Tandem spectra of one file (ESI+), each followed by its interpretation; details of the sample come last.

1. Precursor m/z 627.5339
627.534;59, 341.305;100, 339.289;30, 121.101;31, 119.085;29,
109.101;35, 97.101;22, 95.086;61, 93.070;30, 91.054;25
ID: Ion formula probably C41H71O4+. Retention time: 51.3 min.
Peaks:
  m/z 91.054 C7H7+
  m/z 93.070 C7H9+
  m/z 95.086 C7H11+
  m/z 97.101 C7H13+
  m/z 109.101 C8H13+
  m/z 119.085 C9H11+
  m/z 121.101 C9H13+
  m/z 339.289 C21H39O3+
  m/z 341.305 C21H41O3+
  m/z 627.534 precursor

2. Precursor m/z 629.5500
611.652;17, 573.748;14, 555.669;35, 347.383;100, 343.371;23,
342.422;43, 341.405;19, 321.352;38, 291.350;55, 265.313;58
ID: Composition C41H73O4+; not identified further. This scan alone may not settle the call. Much of the strong signal is not assigned to this ion. Retention time: 51.4 min.

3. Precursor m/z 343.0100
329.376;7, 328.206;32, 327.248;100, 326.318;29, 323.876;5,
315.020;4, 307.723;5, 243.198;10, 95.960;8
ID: Likely inorganic or metal-containing ion. This scan alone may not settle the call. (p = 0.78). Retention time: 51.4 min.

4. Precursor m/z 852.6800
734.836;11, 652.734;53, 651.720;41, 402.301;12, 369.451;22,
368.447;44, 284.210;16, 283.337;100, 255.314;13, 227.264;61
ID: Ion formula probably C46H94NO12+. This scan alone may not settle the call. Retention time: 51.4 min.

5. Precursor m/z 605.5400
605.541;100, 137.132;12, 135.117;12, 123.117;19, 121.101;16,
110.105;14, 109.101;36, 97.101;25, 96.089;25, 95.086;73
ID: Fragments with one fitting formula: 137.132 C10H17+, 135.117 C10H15+, 123.117 C9H15+, 121.101 C9H13+, 109.101 C8H13+, 97.101 C7H13+, 95.086 C7H11+. Formula candidates: C39H74O2P+ (score 0.74, explains 74%). Top candidate: [M+H]+ of C39H73O2P. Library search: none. Retention time: 51.6 min.

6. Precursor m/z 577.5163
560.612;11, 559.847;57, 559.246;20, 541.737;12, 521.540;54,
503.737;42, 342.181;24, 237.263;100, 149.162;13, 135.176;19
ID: Composition C37H69O4+; not identified further. This scan alone may not settle the call. Retention time: 51.7 min.

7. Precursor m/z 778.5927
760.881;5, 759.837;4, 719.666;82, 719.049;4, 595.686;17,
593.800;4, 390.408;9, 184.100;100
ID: Ion formula probably C42H85NO9P+. Retention time: 51.7 min.

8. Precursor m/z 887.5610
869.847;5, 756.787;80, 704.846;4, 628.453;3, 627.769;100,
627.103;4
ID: Ion formula probably C47H84O13P+. This scan alone may not settle the call. Much of the strong signal is not assigned to this ion. Retention time: 52.0 min.

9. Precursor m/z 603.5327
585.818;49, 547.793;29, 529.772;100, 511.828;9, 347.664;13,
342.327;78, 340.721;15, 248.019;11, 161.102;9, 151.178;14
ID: Composition C39H71O4+; not identified further. This scan alone may not settle the call. Retention time: 52.0 min.

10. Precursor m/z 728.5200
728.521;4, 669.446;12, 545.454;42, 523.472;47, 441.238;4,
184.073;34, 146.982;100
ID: Ion C38H76NNaO8P+, likely [M+Na]+ of C38H76NO8P; structure open. Likely class: Glycerophospholipids. (p = 0.90). Retention time: 52.0 min.
Peaks:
  m/z 146.982 C2H5NaO4P+
  m/z 441.238 C21H39NaO6P+
  m/z 669.446 C35H67NaO8P+ loss of C3H9N
  m/z 728.521 precursor

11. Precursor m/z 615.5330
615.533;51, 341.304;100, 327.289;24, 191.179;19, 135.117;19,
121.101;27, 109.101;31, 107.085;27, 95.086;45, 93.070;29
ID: Ion formula probably C40H71O4+. Likely class: Glycerolipids. (p = 0.87). Retention time: 52.1 min.
Peaks:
  m/z 93.070 C7H9+
  m/z 95.086 C7H11+
  m/z 107.085 C8H11+
  m/z 109.101 C8H13+
  m/z 121.101 C9H13+
  m/z 135.117 C10H15+
  m/z 191.179 C14H23+
  m/z 327.289 C20H39O3+
  m/z 341.304 C21H41O3+
  m/z 615.533 precursor

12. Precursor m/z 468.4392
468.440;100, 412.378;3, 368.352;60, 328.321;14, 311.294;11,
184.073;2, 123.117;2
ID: Likely CCCCCCCCCCCCCCCCCC(=O)OCCN1C(C)(C)CC(O)CC1(C)C or a close isomer (C29H57NO3, [M+H]+). (p = 0.74). Retention time: 52.1 min.
Peaks:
  m/z 311.294 C20H39O2+
  m/z 328.321 C20H42NO2+
  m/z 368.352 C23H46NO2+
  m/z 412.378 C25H50NO3+ loss of C4H8
  m/z 468.440 precursor
Structure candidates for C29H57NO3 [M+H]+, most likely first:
  0.74 CCCCCCCCCCCCCCCCCC(=O)OCCN1C(C)(C)CC(O)CC1(C)C
  0.26 other

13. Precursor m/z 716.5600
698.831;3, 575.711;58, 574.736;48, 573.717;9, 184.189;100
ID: Ion formula probably C40H79NO7P+. This scan alone may not settle the call. Much of the strong signal is not assigned to this ion. Retention time: 52.2 min.

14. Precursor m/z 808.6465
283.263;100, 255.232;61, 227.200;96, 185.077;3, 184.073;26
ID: Tentatively CCCCCCCCCCCCCCCC(=O)OCCOCCOCCOCCOCCOCCOCCOCCOC(=O)CCCCCCCCCCC or a related isomer (C44H86O11, [M+NH4]+). Likely class: Glycerolipids. (p = 0.54). Retention time: 52.2 min.
Peaks:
  m/z 184.073 C9H12O4+•
  m/z 227.200 C14H27O2+
  m/z 255.232 C16H31O2+
  m/z 283.263 C18H35O2+
Structure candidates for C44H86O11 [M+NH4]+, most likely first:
  0.54 CCCCCCCCCCCCCCCC(=O)OCCOCCOCCOCCOCCOCCOCCOCCOC(=O)CCCCCCCCCCC
  0.04 CCCCCCCCCCCCCCCCCC(=O)OCCOCCOCCOCCOCCOCCOCCOCCOC(=O)CCCCCCCCC
  0.03 CCCCCCCCCCCCCC(=O)OCCOCCOCCOCCOCCOCCOCCOCCOC(=O)CCCCCCCCCCCCC (in silico)
  0.39 other

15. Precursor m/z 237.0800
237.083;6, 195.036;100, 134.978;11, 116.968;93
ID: Likely calcium adduct ion: CaC8H21O3S+. (p = 0.93). Retention time: 52.3 min.

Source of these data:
Species: Homo sapiens
Instrument: LTQ Orbitrap Velos
Preparation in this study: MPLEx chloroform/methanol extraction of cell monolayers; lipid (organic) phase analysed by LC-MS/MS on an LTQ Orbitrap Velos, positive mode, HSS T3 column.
Run details: treatment: mock infection; method: lipidomics LC-MS/MS positive mode, HSS T3 column, LTQ Orbitrap Velos; time: 48 h; material: primary human airway epithelial cells
Study: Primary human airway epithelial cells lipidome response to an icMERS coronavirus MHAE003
